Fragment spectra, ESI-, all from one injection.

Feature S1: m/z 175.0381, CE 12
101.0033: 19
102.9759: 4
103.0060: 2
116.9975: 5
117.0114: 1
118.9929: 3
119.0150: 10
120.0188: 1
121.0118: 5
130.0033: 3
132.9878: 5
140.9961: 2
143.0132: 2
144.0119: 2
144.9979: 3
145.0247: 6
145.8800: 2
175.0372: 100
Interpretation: Likely calcium adduct ion: CaC4H11N2O3-. This scan alone may not settle the call. Estimated probability 0.79. It comes off at 356 s.

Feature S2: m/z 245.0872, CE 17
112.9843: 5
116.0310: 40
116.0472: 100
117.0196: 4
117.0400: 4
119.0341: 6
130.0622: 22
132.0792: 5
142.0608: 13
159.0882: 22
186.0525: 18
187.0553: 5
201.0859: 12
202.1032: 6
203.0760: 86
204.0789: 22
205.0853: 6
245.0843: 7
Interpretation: Neutral losses: C2H2O to 203.0760, C3H2O3 to 159.0882. By mass alone: 142.0608 C5H8N3O2-. It comes off at 364 s.

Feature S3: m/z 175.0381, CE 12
100.9977: 7
105.0209: 3
105.0426: 3
115.9831: 3
116.9978: 2
119.0129: 35
120.0115: 10
129.0255: 5
132.9908: 13
136.9331: 3
143.0090: 4
144.9935: 3
145.0274: 4 <C9H5O2- (CH2O lost)>
159.8900: 3
175.0392: 100 <C10H7O3- (precursor)>
Interpretation: Ion formula probably C10H7O3-. This scan alone may not settle the call. Estimated probability 0.81. It comes off at 388 s.

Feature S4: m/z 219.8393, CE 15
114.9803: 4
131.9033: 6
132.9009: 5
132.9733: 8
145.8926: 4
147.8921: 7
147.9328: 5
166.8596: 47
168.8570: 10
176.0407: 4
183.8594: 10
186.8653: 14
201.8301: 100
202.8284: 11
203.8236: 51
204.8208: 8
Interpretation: Likely inorganic or metal-containing ion. Estimated probability 0.80. It comes off at 391 s.

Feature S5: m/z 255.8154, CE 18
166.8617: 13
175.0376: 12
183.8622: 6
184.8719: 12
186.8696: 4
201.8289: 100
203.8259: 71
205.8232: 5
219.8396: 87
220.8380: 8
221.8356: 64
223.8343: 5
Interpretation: Likely inorganic or metal-containing ion. Estimated probability 0.80. It comes off at 403 s.

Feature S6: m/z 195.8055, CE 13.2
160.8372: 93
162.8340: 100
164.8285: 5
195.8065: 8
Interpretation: Likely inorganic or metal-containing ion. Estimated probability 0.80. It comes off at 408 s.

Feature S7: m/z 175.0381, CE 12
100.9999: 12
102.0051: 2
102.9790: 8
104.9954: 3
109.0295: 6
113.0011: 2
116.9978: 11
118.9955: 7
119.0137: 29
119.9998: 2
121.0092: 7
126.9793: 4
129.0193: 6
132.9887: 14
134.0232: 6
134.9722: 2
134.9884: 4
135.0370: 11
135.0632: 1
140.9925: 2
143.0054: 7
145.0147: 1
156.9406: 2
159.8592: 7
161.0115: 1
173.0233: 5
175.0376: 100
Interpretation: The ion is C10H7O3-. This scan alone may not settle the call. It comes off at 410 s.

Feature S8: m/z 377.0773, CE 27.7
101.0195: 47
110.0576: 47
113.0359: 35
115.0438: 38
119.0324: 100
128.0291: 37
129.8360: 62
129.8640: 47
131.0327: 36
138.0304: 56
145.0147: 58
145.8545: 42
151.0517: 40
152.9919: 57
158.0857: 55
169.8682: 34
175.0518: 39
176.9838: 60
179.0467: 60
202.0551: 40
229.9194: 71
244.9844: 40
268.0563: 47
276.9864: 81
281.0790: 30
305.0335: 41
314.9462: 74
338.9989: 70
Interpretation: Ion formula probably C19H18ClO6-. Much of the strong signal is not assigned to this ion. It comes off at 420 s.

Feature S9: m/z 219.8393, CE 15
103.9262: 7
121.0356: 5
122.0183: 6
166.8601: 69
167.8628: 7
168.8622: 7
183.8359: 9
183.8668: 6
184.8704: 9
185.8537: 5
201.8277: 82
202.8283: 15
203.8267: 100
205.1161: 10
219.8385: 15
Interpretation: Likely inorganic or metal-containing ion. Estimated probability 0.80. It comes off at 423 s.

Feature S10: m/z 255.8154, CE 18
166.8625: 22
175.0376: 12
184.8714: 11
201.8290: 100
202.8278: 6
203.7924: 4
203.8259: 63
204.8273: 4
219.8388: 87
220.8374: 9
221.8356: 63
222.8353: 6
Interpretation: Likely inorganic or metal-containing ion. Estimated probability 0.80. It comes off at 426 s.

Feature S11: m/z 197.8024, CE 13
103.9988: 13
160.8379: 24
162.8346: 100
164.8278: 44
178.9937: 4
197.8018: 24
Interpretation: Likely inorganic or metal-containing ion. Estimated probability 0.80. It comes off at 438 s.

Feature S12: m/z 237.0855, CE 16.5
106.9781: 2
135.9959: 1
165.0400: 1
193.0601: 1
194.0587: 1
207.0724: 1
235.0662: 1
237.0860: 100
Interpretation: Ion formula probably C11H13N2O4-. This scan alone may not settle the call. It comes off at 440 s.

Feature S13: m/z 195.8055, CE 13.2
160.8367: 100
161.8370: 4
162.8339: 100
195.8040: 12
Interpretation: Likely inorganic or metal-containing ion. Estimated probability 0.80. It comes off at 448 s.

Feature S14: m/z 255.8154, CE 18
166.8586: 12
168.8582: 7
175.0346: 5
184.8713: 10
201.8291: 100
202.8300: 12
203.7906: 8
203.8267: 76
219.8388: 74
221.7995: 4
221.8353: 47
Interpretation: Likely inorganic or metal-containing ion. Estimated probability 0.80. It comes off at 449 s.

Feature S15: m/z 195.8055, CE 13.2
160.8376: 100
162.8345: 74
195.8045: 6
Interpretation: Likely inorganic or metal-containing ion. Estimated probability 0.80. It comes off at 469 s.

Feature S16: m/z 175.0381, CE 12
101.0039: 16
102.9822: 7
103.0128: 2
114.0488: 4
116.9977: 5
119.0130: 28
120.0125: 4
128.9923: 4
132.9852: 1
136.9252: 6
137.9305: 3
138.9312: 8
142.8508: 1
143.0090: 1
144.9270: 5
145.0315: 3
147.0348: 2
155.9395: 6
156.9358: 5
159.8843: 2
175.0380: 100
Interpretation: Ion formula probably C10H7O3-. This scan alone may not settle the call. It comes off at 470 s.

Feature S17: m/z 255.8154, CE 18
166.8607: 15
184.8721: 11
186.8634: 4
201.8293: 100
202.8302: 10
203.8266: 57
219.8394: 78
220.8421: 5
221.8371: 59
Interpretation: Likely inorganic or metal-containing ion. Estimated probability 0.80. It comes off at 480 s.

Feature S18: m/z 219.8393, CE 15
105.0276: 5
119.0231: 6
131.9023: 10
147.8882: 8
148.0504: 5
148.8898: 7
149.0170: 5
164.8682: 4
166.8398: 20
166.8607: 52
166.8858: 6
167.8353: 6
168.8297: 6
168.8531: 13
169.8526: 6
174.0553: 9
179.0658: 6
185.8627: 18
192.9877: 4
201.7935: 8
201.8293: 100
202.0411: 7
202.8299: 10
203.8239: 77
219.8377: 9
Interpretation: Likely inorganic or metal-containing ion. Estimated probability 0.80. It comes off at 480 s.

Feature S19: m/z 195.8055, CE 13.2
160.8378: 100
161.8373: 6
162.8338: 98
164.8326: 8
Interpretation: Likely inorganic or metal-containing ion. Estimated probability 0.80. It comes off at 501 s.

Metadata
Species: Homo sapiens
Mass spectrometer: Agilent 6550 QTOF
Study design: Case-control metabolomics of follicular fluid from women undergoing IVF, comparing women with unexplained infertility to controls whose male partners had abnormal semen parameters. Samples were analysed by HILIC and reversed-phase LC-MS/MS in positive and negative modes.
Method: HILIC negative mode
Material: follicular fluid
Run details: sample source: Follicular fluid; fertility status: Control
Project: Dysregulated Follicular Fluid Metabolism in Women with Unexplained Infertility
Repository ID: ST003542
